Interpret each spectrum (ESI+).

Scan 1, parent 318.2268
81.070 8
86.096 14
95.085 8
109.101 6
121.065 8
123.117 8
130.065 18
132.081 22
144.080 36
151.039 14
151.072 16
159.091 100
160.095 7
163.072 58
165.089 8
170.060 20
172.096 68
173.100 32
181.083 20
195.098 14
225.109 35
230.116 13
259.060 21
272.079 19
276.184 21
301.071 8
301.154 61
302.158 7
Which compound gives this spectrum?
The ion is C16H32NO5+. This scan alone may not settle the call. Much of the strong signal is not assigned to this ion. It comes off at 3.3 min.

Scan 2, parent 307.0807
76.076 3
81.070 5 C6H9+
84.081 2
99.044 3
116.107 14
123.117 9
159.065 2
200.146 13
202.107 6
216.123 6
229.049 2
243.065 6 C14H11O4+ (loss of CH2O2 + H2O)
257.044 23 C14H9O5+ (loss of CH6O2)
258.047 2
271.060 17 C15H11O5+ (loss of 2 H2O)
274.047 15 C14H10O6+•
276.995 2
289.070 100 C15H13O6+ (loss of H2O)
289.100 4
290.073 9
What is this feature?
Likely formula C15H14O7 ([M+H]+, ion C15H15O7+). It comes off at 3.0 min.
Ranked candidates for C15H14O7 [M+H]+: Fusarubin, COC1=CC(=O)c2c(O)c3c(c(O)c2C1=O)CC(C)(O)OC3 (39%) | COc1cc(O)c2c(c1O)C(=O)C1=C(COC(C)(O)C1)C2=O (4%) | something else (57%)

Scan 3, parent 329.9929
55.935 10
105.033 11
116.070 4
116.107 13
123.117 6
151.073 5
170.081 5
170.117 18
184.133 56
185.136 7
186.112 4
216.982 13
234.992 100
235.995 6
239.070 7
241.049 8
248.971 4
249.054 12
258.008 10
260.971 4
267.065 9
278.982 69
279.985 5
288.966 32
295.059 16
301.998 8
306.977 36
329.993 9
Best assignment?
Low-mass fragments fit 123.117 C9H15+, 116.107 C6H14NO+. No formula scored well. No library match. It comes off at 3.2 min.

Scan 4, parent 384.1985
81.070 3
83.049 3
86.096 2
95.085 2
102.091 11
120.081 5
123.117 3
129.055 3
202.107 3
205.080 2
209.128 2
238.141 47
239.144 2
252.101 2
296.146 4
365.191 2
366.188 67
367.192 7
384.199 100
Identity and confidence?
Precursor loses H2O to 366.188, C6H10O4 to 238.141. Tentative formulas, best first: C17H31NNaO7+ (78% of fragment height). The first would be C17H31NO7 as [M+Na]+. Assuming C17H31NNaO7+: main product ions: 366.188 C17H29NNaO6+, 296.146 C13H23NNaO5+, 238.141 C11H21NNaO3+, 129.055 C6H9O3+, 120.081 C8H10N+, 102.091 C5H12NO+, 83.049 C5H7O+, 81.070 C6H9+. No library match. It comes off at 3.0 min.

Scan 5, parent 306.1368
67.054 4 C5H7+
74.006 21 C2H4NS+
81.070 5 C6H9+
84.044 10 C4H6NO+
88.039 51 C3H6NO2+
92.016 3
95.085 4
98.060 18 C5H8NO+
109.101 5 C8H13+
110.060 6 C6H8NO+
112.039 3
113.060 9 C6H9O2+
114.063 6
118.971 4
120.011 17 C3H6NO2S+
120.995 4 C3H5O3S+
127.112 9 C8H15O+
130.050 57 C5H8NO3+
138.022 14 C3H8NO3S+
140.070 6 C7H10NO2+
144.011 4
159.084 24 C8H15OS+
162.022 100 C5H8NO3S+
163.025 3
168.102 8 C9H14NO2+
180.032 15 C5H10NO4S+
265.155 16
306.137 17 precursor
Annotation?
Likely formula C13H23NO5S ([M+H]+, ion C13H24NO5S+). It comes off at 3.4 min.

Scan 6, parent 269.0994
67.054 4 C5H7+
69.070 7 C5H9+
71.049 5 C4H7O+
81.070 11 C6H9+
85.065 5 C5H9O+
93.070 6 C7H9+
95.085 9 C7H11+
99.044 11 C5H7O2+
107.085 5 C8H11+
109.065 6 C7H9O+
109.101 5 C8H13+
121.101 6
123.080 6 C8H11O+
123.117 8 C9H15+
135.080 5 C9H11O+
136.062 10
173.132 5
191.143 9
202.107 5
222.112 6
223.095 4
233.117 7
233.153 16
241.050 6
251.094 5
251.125 8
251.163 9
269.099 100 precursor
Which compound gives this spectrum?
The ion is C11H18NaO6+. This ion alone may not settle the call. It comes off at 3.3 min.

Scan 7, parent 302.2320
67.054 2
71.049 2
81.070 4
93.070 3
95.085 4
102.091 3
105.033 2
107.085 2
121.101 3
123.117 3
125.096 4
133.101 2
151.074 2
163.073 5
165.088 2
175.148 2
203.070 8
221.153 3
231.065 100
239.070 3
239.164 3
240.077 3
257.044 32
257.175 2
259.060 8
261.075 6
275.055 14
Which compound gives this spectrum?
Likely formula C16H28O4 ([M+NH4]+, ion C16H32NO4+). Much of the strong signal is not assigned to this ion. It comes off at 3.6 min.

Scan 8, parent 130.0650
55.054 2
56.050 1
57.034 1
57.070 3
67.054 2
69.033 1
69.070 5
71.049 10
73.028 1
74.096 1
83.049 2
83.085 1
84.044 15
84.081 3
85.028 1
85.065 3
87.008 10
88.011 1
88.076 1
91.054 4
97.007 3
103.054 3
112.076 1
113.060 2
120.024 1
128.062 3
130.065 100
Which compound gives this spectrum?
Best ion formula, uncertain: C9H8N+. It comes off at 3.4 min.

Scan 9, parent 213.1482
57.070 37 C4H9+
67.054 12 C5H7+
69.070 14 C5H9+
71.085 18 C5H11+
79.054 14 C6H7+
81.070 23 C6H9+
85.065 14 C5H9O+
85.101 35 C6H13+
93.070 28 C7H9+
95.085 25 C7H11+
97.065 12 C6H9O+
99.080 25 C6H11O+
107.085 19 C8H11+
111.044 11 C6H7O2+
113.096 58 C7H13O+
121.101 13
135.117 20 C10H15+ (loss of C2H6O3)
149.096 17 C10H13O+ (loss of C2H8O2)
149.132 36 C11H17+ (loss of CH2O2 + H2O)
151.111 13 C10H15O+ (loss of C2H6O2)
153.127 38 C10H17O+ (loss of C2H4O2)
167.143 11 C11H19O+ (loss of CH2O2)
172.097 100
177.091 12
177.127 14 C12H17O+ (loss of 2 H2O)
195.101 56
195.138 20 C12H19O2+ (loss of H2O)
213.146 44 precursor
What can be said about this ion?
The ion is C12H21O3+. It comes off at 3.4 min.

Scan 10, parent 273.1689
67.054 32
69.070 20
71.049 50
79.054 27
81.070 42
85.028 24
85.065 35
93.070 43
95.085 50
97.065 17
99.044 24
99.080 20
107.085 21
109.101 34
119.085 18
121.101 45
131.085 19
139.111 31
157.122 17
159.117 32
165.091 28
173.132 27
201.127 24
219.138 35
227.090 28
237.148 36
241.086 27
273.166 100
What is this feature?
Precursor loses 2 H2O to 237.148, 3 H2O to 219.138. Low-mass fragments fit 157.122 C9H17O2+, 139.111 C9H15O+, 131.085 C10H11+, 119.085 C9H11+, 109.101 C8H13+, 107.085 C8H11+, 99.080 C6H11O+, 99.044 C5H7O2+, 97.065 C6H9O+, 95.085 C7H11+, 93.070 C7H9+, 85.065 C5H9O+, 85.028 C4H5O2+, 81.070 C6H9+, 79.054 C6H7+, 71.049 C4H7O+, 69.070 C5H9+, 67.054 C5H7+. No formula scored well. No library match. It comes off at 3.2 min.

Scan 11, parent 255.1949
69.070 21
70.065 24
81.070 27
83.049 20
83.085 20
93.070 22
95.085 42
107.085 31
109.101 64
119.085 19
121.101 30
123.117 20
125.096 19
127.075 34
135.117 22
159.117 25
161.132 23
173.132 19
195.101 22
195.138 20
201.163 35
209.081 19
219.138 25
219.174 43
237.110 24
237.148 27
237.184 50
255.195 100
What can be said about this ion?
Precursor loses H2O to 237.184, 2 H2O to 219.174, 3 H2O to 201.163. Low-mass fragments fit 135.117 C10H15+, 127.075 C7H11O2+, 125.096 C8H13O+, 123.117 C9H15+, 109.101 C8H13+, 107.085 C8H11+, 95.085 C7H11+, 93.070 C7H9+, 83.085 C6H11+, 83.049 C5H7O+, 81.070 C6H9+, 69.070 C5H9+. No formula scored well. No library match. It comes off at 3.1 min.

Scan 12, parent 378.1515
169.047 2
232.094 19 C11H15NNaO3+
290.099 3
360.141 84 C17H23NNaO6+ (loss of H2O)
361.144 10
378.151 100 precursor
What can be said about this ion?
Likely formula C17H25NO7 ([M+Na]+, ion C17H25NNaO7+). It comes off at 3.0 min.

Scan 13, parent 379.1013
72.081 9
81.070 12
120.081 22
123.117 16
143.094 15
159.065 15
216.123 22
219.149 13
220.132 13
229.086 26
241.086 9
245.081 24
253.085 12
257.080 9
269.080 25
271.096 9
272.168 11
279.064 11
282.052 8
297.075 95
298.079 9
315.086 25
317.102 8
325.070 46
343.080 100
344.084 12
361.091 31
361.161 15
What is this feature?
Precursor loses H2O to 361.091, 2 H2O to 343.080, 3 H2O to 325.070, CH2O2 + H2O to 315.086. Low-mass fragments fit 159.065 C7H11O4+, 123.117 C9H15+, 120.081 C8H10N+, 81.070 C6H9+, 72.081 C4H10N+. Possible markers: 120.081 (phenylalanine immonium). No formula scored well. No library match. It comes off at 3.5 min.

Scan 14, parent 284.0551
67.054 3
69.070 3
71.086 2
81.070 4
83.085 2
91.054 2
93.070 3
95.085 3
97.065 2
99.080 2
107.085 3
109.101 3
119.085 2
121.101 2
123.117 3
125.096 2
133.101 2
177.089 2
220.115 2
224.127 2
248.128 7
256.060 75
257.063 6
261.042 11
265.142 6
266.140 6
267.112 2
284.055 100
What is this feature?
Precursor loses CO to 256.060. Low-mass fragments fit 81.070 C6H9+. No formula scored well. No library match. It comes off at 3.5 min.

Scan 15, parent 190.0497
55.054 3
83.085 4
97.101 10
107.085 3
125.096 10
126.099 2
144.044 5 C9H6NO+ (loss of CH2O2)
145.101 2
149.023 4 C8H5O3+ (loss of C2H3N)
162.055 86 C9H8NO2+ (loss of CO)
163.058 4
167.977 2
190.049 100 precursor
What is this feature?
Likely formula C10H7NO3 ([M+H]+, ion C10H8NO3+). This scan alone may not settle the call. It comes off at 3.5 min.
Ranked candidates for C10H7NO3 [M+H]+: Kynurenic acid, O=C(O)c1cc(=O)c2ccccc2[nH]1 (31%) | 8-hydroxy-2-quinolinecarboxylic acid, O=C(O)c1ccc2cccc(O)c2n1 (7%) | something else (62%)

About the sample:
Organism or sample type: Alternaria
Acquired on: Q Exactive
Extract: ethyl acetate
Material: fungal culture extract
Time: 3 weeks
Method: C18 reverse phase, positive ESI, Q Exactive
Study: Chemical and Genetic Fungal Diversity
MassIVE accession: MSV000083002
